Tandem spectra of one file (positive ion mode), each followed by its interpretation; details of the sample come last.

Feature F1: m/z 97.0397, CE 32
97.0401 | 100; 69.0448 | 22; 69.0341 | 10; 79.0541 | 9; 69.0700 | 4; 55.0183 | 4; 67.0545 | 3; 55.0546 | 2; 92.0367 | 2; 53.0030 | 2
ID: Likely formula C4H4N2O ([M+H]+, ion C4H5N2O+). The spectrum may be mixed. Elutes at 4.9 min.

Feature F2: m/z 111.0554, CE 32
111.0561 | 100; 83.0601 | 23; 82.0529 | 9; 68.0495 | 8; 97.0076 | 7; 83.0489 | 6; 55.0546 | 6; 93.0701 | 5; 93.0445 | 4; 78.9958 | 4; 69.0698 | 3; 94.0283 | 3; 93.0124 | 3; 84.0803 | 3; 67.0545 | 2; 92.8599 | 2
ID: Likely formula C5H6N2O ([M+H]+, ion C5H7N2O+). Confidence 0.80. The spectrum may be mixed. Elutes at 4.9 min.
Peaks: 55.0546 = C4H7+ loss of CN2O; 68.0495 = C4H6N+ loss of HNCO; 83.0601 = C4H7N2+ loss of CO; 93.0445 = C5H5N2+ loss of H2O; 94.0283 = C5H4NO+ loss of NH3; 111.0561 = C5H7N2O+ precursor
Ranked candidates for C5H6N2O [M+H]+: Imidazole-4-acetaldehyde, O=CCc1c[nH]cn1 (25%); not listed (75%)

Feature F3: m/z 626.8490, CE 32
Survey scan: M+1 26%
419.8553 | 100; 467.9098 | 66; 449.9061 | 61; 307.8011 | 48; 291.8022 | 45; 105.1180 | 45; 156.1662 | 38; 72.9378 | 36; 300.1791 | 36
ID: Likely inorganic or metal-containing ion. Confidence 0.80. Elutes at 4.9 min.

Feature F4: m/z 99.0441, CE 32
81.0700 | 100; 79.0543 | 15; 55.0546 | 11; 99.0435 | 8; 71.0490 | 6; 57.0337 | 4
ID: Ion formula probably C5H7O2+. A better scan would help confirm this. The spectrum may be mixed. Elutes at 4.9 min.

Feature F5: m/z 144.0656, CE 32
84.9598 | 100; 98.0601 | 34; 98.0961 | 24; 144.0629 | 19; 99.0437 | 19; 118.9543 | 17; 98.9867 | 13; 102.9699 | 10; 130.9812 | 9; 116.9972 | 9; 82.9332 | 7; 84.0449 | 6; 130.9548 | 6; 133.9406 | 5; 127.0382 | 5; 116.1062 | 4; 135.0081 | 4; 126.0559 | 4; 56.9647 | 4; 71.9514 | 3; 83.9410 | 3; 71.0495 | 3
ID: Ion formula probably C6H10NO3+. Another ion of the same compound would help confirm this. Some main peaks are unassigned, so the spectrum may be mixed. The spectrum may be mixed. Elutes at 4.9 min.

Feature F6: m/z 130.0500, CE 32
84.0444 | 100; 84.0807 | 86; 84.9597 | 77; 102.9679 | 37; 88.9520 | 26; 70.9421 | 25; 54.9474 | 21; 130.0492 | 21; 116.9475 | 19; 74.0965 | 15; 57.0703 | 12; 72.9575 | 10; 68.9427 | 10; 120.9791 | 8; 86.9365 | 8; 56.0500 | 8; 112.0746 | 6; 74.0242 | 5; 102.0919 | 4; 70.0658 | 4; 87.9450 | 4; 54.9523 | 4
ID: [M+H-H2O]+ of C5H9NO4, probably glutamic acid, NC(CCC(=O)O)C(=O)O. The spectrum may be mixed. Elutes at 4.9 min.

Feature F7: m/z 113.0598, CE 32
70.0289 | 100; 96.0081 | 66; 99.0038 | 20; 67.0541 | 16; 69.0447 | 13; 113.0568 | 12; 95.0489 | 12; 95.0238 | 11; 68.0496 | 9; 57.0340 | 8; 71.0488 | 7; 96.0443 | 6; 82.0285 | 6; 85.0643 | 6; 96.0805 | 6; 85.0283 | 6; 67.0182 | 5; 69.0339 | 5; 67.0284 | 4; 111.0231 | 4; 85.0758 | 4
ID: Likely formula C6H8O2 ([M+H]+, ion C6H9O2+). The spectrum may be mixed. Elutes at 4.9 min.

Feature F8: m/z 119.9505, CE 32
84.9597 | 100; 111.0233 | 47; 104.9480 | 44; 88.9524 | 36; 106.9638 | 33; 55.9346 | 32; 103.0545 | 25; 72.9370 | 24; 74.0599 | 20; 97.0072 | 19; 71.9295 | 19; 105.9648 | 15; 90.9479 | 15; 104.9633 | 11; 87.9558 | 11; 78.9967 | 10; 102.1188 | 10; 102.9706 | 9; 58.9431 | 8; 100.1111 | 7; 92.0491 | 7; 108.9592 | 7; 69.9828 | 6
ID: Likely inorganic or metal-containing ion. Confidence 0.80. The spectrum may be mixed. Elutes at 4.9 min.

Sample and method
Species: Homo sapiens
Acquired on: Thermo Q Exactive HF-X Orbitrap
Run type: standard
Material: NIST SRM 1950 blood plasma
Sample: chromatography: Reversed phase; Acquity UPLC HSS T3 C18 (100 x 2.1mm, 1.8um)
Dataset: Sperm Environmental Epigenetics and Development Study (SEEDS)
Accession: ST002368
